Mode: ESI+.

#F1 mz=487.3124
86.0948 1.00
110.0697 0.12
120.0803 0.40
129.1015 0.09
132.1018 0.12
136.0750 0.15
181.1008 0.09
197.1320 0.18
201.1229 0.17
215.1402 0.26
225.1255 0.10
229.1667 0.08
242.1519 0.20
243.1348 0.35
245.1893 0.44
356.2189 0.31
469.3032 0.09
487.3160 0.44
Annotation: C23H43N4O7+; most likely C23H42N4O7 as [M+H]+. No structure assigned. A better scan would help confirm this. Confidence 0.80. Retention time: 204 s.
Peak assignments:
m/z 487.3160 C23H43N4O7+ precursor
m/z 469.3032 C23H41N4O6+ (H2O lost)
m/z 245.1893 C17H25O+
m/z 243.1348 C11H19N2O4+
m/z 215.1402 C13H17N3+•
m/z 201.1229 C9H17N2O3+
m/z 197.1320 C15H17+
m/z 181.1008 C14H13+
m/z 136.0750 C8H10NO+
m/z 132.1018 C6H14NO2+
m/z 129.1015 C6H13N2O+
m/z 120.0803 C8H10N+

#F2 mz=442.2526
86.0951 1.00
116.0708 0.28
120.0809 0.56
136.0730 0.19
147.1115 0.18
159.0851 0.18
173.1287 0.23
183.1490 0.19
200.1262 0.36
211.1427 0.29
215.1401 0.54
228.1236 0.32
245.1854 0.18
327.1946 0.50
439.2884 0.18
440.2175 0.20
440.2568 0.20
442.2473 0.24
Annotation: C21H36N3O7+; most likely C21H35N3O7 as [M+H]+. No structure assigned. A better scan would help confirm this. Confidence 0.75. Retention time: 204 s.
Peak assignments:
m/z 327.1946 C19H25N3O2+•
m/z 245.1854 C12H25N2O3+ (C9H11NO4 lost)
m/z 228.1236 C11H18NO4+
m/z 215.1401 C13H17N3+•
m/z 211.1427 C11H19N2O2+
m/z 200.1262 C10H18NO3+
m/z 183.1490 C10H19N2O+
m/z 173.1287 C8H17N2O2+
m/z 147.1115 C6H15N2O2+
m/z 120.0809 C8H10N+
m/z 116.0708 C5H10NO2+
m/z 86.0951 C5H12N+

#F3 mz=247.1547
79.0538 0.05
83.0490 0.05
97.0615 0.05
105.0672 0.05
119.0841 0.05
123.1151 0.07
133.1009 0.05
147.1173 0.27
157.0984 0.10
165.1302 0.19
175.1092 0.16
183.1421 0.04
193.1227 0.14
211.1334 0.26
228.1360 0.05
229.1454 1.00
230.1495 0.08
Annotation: Ion formula probably C12H23O5+. A better scan would help confirm this. Retention time: 205 s.

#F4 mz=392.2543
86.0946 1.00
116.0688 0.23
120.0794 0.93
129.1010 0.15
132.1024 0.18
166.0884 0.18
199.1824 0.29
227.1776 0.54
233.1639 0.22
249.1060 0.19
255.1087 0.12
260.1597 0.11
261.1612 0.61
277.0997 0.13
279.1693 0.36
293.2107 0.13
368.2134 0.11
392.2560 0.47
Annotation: Ion formula probably C21H34N3O4+. Retention time: 205 s.

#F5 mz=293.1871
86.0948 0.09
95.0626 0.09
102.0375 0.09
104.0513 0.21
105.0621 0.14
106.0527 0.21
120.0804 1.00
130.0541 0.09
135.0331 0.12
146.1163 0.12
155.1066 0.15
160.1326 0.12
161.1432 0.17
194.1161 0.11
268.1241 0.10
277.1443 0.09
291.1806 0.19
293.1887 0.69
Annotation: Neutral losses: C5H8O4 to 161.1432. Low-mass fragments fit 120.0804 C8H10N+. Ranked ion formulas (unconfirmed): C16H25N2O3+ (score 0.20, explains 42%). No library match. Retention time: 206 s.

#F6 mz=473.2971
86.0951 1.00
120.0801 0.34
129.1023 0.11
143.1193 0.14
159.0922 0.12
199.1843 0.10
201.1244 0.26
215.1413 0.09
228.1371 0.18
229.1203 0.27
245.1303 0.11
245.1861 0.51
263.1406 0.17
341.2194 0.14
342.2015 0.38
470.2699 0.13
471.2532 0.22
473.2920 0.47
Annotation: Ion formula probably C22H41N4O7+. The call may need more than this one scan. Confidence 0.68. Retention time: 207 s.
Peak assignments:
m/z 473.2920 C22H41N4O7+ precursor
m/z 342.2015 C16H28N3O5+ (C6H13NO2 lost)
m/z 245.1861 C12H25N2O3+
m/z 245.1303 C19H17+
m/z 228.1371 C15H18NO+
m/z 201.1244 C9H17N2O3+
m/z 159.0922 C10H11N2+
m/z 129.1023 C6H13N2O+
m/z 120.0801 C8H10N+
m/z 86.0951 C5H12N+

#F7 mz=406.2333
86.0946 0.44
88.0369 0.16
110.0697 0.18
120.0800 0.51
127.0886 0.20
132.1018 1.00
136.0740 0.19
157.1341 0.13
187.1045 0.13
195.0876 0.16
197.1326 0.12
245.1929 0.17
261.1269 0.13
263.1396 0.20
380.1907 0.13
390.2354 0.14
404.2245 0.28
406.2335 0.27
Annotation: Ion formula probably C21H32N3O5+. A better scan would help confirm this. Confidence 0.80. Retention time: 208 s.
Peak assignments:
m/z 406.2335 C21H32N3O5+ precursor
m/z 263.1396 C14H19N2O3+ (C7H13NO2 lost)
m/z 261.1269 C19H17O+ (C2H15N3O4 lost)
m/z 197.1326 C15H17+
m/z 195.0876 C10H13NO3+•
m/z 157.1341 C8H17N2O+
m/z 132.1018 C6H14NO2+
m/z 120.0800 C8H10N+

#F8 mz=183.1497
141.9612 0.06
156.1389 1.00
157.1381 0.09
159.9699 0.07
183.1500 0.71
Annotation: C10H19N2O+; most likely C10H18N2O as [M+H]+. No structure assigned. A better scan would help confirm this. Confidence 0.91. Retention time: 211 s.
Peak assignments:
m/z 183.1500 C10H19N2O+ precursor
m/z 156.1389 C9H18NO+ (HCN lost)

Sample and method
Organism or sample type: Mus musculus
Mass spectrometer: maXis
Preparation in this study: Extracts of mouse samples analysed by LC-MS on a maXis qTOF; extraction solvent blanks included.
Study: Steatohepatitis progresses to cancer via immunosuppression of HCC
Keywords: HCC, NAFLD, NASH
